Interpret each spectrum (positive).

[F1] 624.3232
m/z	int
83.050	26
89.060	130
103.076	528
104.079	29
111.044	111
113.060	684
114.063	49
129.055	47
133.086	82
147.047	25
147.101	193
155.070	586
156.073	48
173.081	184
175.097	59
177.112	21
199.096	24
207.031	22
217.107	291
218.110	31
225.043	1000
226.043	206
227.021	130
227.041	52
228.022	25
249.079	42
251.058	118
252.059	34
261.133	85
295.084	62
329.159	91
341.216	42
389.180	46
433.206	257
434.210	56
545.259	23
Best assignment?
Small ions: 103.076 C5H11O2+, 89.060 C4H9O2+. No formula scored well. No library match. Retention time: 4.7 min.

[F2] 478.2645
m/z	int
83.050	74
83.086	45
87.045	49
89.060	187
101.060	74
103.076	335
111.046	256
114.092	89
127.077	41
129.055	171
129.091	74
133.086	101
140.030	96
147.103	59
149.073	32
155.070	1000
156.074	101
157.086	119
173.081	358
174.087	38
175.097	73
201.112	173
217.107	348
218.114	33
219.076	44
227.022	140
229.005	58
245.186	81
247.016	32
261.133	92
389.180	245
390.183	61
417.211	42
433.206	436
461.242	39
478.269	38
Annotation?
Likely formula C22H36O10 ([M+NH4]+, ion C22H40NO10+). This scan alone may not settle the call. Estimated probability 0.84. Retention time: 4.7 min.
Peak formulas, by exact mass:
- 478.269 = C22H40NO10+ precursor
- 433.206 = C20H33O10+
- 417.211 = C20H33O9+
- 389.180 = C18H29O9+
- 261.133 = C12H21O6+
- 217.107 = C10H17O5+
- 201.112 = C10H17O4+
- 175.097 = C8H15O4+
- 173.081 = C8H13O4+
- 157.086 = C8H13O3+
- 133.086 = C6H13O3+
- 129.091 = C7H13O2+
- 129.055 = C6H9O3+
- 103.076 = C5H11O2+
- 101.060 = C5H9O2+
- 89.060 = C4H9O2+
- 83.086 = C6H11+
- 83.050 = C5H7O+

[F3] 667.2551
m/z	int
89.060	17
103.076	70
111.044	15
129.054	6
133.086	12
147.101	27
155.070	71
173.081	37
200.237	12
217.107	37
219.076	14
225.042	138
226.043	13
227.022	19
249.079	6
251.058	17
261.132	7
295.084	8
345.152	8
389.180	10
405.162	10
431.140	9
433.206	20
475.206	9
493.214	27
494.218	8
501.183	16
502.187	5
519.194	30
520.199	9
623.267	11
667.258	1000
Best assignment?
Small ions: 103.076 C5H11O2+, 89.060 C4H9O2+. No formula scored well. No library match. Retention time: 4.6 min.

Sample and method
Species: Homo sapiens
MS platform: Q Exactive
Preparation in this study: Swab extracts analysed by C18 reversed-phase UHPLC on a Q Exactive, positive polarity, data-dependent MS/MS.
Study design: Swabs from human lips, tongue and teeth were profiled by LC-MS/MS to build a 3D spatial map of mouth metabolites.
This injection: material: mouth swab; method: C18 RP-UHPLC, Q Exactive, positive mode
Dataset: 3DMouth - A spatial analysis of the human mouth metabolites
